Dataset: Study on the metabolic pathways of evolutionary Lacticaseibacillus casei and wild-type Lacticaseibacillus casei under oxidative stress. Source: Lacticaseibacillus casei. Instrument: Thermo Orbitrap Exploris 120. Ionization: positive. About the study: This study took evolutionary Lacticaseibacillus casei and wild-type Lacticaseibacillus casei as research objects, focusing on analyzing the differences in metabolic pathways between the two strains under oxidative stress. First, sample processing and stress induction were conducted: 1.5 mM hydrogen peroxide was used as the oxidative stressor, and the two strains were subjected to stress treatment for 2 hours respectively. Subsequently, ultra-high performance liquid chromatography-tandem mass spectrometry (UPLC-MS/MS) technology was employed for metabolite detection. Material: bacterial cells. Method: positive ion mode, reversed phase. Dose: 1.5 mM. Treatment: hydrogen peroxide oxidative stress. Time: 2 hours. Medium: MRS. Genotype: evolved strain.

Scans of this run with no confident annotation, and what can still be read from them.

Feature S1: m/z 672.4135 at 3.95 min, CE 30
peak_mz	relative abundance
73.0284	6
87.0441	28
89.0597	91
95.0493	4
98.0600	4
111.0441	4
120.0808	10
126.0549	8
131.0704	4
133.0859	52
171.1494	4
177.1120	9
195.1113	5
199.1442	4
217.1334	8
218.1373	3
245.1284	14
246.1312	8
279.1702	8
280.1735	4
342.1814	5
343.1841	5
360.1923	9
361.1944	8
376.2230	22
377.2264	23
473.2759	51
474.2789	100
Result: Likely formula C35H54N6O7 ([M+H]+, ion C35H55N6O7+). What was isolated is the M+1 isotope of that ion. (p = 0.74)

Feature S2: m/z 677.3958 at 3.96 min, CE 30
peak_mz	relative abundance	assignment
73.0284	7	C3H5O2+
73.0648	2
81.0336	2
83.0490	2
86.0965	1
87.0441	33	C4H7O2+
88.0474	1
89.0597	100	C4H9O2+
90.0632	3
91.0467	2
95.0491	5	C6H7O+
99.0440	3
109.0648	1
111.0441	5	C6H7O2+
113.0598	4	C6H9O2+
117.0913	1
130.0863	3
131.0702	5	C6H11O3+
133.0860	49	C6H13O3+
134.0894	2
137.0600	3
155.0702	3
175.0967	1
177.1124	8	C8H17O4+
195.1232	1
199.0965	1
239.1488	1
Result: Likely formula C30H60O16 ([M+H]+, ion C30H61O16+). (p = 0.77) The spectrum may be mixed.
Chance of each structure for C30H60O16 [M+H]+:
0.14 CC(=O)OCCOCCOCCOCCOCCOCCOCCOCCOCCOCCOCCOCCOCCOCCO (in silico)
0.03 COC(=O)CCOCCOCCOCCOCCOCCOCCOCCOCCOCCOCCOCCOCCOCCO (in silico)
0.03 OCCOCCOCCOCCOCCOCCOC=COCCOCCOCCOCCOCCOCCOCCOCCO (in silico)
0.80 other

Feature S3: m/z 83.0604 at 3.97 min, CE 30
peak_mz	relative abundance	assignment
42.0338	100	C2H4N+
59.0492	2
83.0604	2	C4H7N2+ precursor
Result: The ion is C4H7N2+. (p = 0.99)
